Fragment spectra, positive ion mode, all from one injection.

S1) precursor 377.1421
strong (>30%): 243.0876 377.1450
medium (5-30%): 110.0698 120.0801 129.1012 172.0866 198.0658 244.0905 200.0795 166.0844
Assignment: [M+H]+ of C17H20N4O6, probably Riboflavin, Cc1cc2nc3c(=O)[nH]c(=O)nc-3n(CC(O)C(O)C(O)CO)c2cc1C. Class: Pteridines and derivatives. Retention time: 4.0 min.
Peak formulas, by exact mass: 377.1450: precursor; 200.0795: C11H10N3O+; 198.0658: C11H8N3O+; 172.0866: C10H10N3+; 129.1012: C6H13N2O+; 120.0801: C8H10N+; 110.0698: C5H8N3+
Ranked candidates for C17H20N4O6 [M+H]+: Riboflavin, Cc1cc2nc3c(=O)[nH]c(=O)nc-3n(CC(O)C(O)C(O)CO)c2cc1C, p=76%; Cc1cc2nc(-c3nnco3)c(=O)n(CC(O)C(O)C(O)CO)c2cc1C, p=10%; Cc1cc2nc3[nH]c(=O)n(CC(O)C(O)C(O)CO)c(=O)c3nc2cc1C, p=5%; something else, p=9%

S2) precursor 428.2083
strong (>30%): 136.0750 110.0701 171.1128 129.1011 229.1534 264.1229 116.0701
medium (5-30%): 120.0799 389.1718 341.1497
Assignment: Fragments with one fitting formula: 116.0701 C5H10NO2+. Retention time: 4.0 min.

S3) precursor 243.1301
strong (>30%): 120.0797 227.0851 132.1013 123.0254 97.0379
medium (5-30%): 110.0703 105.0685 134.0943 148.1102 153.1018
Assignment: Likely formula C11H18N2O4 ([M+H]+, ion C11H19N2O4+). This scan alone may not settle the call. Retention time: 3.9 min.
Peak formulas, by exact mass: 153.1018: C8H13N2O+; 148.1102: C10H14N+; 132.1013: C6H14NO2+; 120.0797: C8H10N+; 105.0685: C8H9+; 97.0379: C4H5N2O+
Ranked candidates for C11H18N2O4 [M+H]+: Pyroglutamylleucine, CC(C)CC(NC(=O)C1CCC(=O)N1)C(=O)O, p=9%; CC(C)CC1NC(=O)C(CCC(=O)O)NC1=O, p=4%; something else, p=87%

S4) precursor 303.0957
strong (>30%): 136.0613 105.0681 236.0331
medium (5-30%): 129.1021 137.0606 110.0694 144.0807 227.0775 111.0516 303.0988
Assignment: No confident match or formula. Retention time: 1.7 min.

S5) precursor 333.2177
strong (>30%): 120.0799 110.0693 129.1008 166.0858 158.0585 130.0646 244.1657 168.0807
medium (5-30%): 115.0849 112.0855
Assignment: Fragments with one fitting formula: 115.0849 C5H11N2O+. Retention time: 4.1 min.

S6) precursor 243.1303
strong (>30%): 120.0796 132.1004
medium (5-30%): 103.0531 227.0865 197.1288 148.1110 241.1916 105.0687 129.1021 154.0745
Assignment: Likely formula C11H18N2O4 ([M+H]+, ion C11H19N2O4+). This scan alone may not settle the call. Retention time: 4.0 min.
Peak formulas, by exact mass: 197.1288: C10H17N2O2+; 148.1110: C10H14N+; 132.1004: C6H14NO2+; 129.1021: C6H13N2O+; 120.0796: C8H10N+; 105.0687: C8H9+; 103.0531: C8H7+
Ranked candidates for C11H18N2O4 [M+H]+: Pyroglutamylleucine, CC(C)CC(NC(=O)C1CCC(=O)N1)C(=O)O, p=9%; CC(C)CC1NC(=O)C(CCC(=O)O)NC1=O, p=4%; something else, p=87%

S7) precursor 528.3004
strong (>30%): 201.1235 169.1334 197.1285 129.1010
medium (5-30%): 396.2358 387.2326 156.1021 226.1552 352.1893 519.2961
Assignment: No confident match or formula. Retention time: 4.1 min.

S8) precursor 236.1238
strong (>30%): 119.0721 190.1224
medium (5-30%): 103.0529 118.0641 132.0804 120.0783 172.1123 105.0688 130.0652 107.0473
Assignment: Likely formula C13H17NO3 ([M+H]+, ion C13H18NO3+). Class: Carboxylic acids and derivatives. This scan alone may not settle the call. Retention time: 1.7 min.
Peak formulas, by exact mass: 172.1123: C12H14N+; 132.0804: C9H10N+; 130.0652: C9H8N+; 118.0641: C8H8N+; 107.0473: C7H7O+; 105.0688: C8H9+; 103.0529: C8H7+
Ranked candidates for C13H17NO3 [M+H]+: CC(=O)C(C)NC(Cc1ccccc1)C(=O)O (in silico), p=14%; something else, p=86%

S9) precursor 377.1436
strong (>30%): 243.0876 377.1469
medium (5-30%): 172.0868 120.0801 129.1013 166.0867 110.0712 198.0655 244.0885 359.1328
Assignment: [M+H]+ of C17H20N4O6, probably Riboflavin, Cc1cc2nc3c(=O)[nH]c(=O)nc-3n(CC(O)C(O)C(O)CO)c2cc1C. This scan alone may not settle the call. Retention time: 4.0 min.
Peak formulas, by exact mass: 377.1469: precursor; 359.1328: C17H19N4O5+; 198.0655: C11H8N3O+; 172.0868: C10H10N3+; 129.1013: C6H13N2O+; 120.0801: C8H10N+; 110.0712: C5H8N3+
Ranked candidates for C17H20N4O6 [M+H]+: Riboflavin, Cc1cc2nc3c(=O)[nH]c(=O)nc-3n(CC(O)C(O)C(O)CO)c2cc1C, p=70%; Cc1cc2nc(-c3nnco3)c(=O)n(CC(O)C(O)C(O)CO)c2cc1C, p=7%; Cc1cc2nc3[nH]c(=O)n(CC(O)C(O)C(O)CO)c(=O)c3nc2cc1C, p=4%; Cc1cccc2c1nc1c(=O)n(C)c(=O)nc-1n2CC(O)C(O)C(O)CO, p=3%; something else, p=16%

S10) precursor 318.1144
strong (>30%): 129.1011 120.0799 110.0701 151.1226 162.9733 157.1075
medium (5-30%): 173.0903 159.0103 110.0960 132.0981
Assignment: Fragments with one fitting formula: 151.1226 C9H15N2+. Retention time: 3.5 min.

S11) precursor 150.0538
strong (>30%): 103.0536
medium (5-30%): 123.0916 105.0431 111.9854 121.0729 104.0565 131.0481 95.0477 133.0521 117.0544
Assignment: Ion formula probably C8H8NO2+. Retention time: 1.9 min.

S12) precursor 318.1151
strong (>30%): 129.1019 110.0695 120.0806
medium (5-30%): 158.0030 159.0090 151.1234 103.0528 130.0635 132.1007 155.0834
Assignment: Fragments with one fitting formula: 151.1234 C9H15N2+. Retention time: 3.5 min.

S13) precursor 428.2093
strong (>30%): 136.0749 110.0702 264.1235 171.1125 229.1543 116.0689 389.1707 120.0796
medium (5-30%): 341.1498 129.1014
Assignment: Fragments with one fitting formula: 116.0689 C5H10NO2+. Retention time: 4.0 min.

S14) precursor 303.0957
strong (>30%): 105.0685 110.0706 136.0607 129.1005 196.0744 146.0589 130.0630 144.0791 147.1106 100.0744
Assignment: Ranked ion formulas (unconfirmed): C15H15N2O5+ (88% of fragment height). Top candidate: [M+H]+ of C15H14N2O5. If C15H15N2O5+: fragment formulas: 196.0744 C13H10NO+, 146.0589 C9H8NO+, 130.0630 C9H8N+, 105.0685 C8H9+, 100.0744 C5H10NO+. Retention time: 1.8 min.

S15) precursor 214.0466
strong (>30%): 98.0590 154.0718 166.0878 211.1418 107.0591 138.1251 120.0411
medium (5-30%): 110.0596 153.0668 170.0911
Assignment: No confident match or formula. Retention time: 1.8 min.

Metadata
Organism: Photorhabdus or Xenorhabdus
MS platform: impact
Preparation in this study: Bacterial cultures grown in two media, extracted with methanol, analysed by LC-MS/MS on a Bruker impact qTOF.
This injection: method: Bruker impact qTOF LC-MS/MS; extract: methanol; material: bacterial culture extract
Data set: PhotoXeno Thai screen
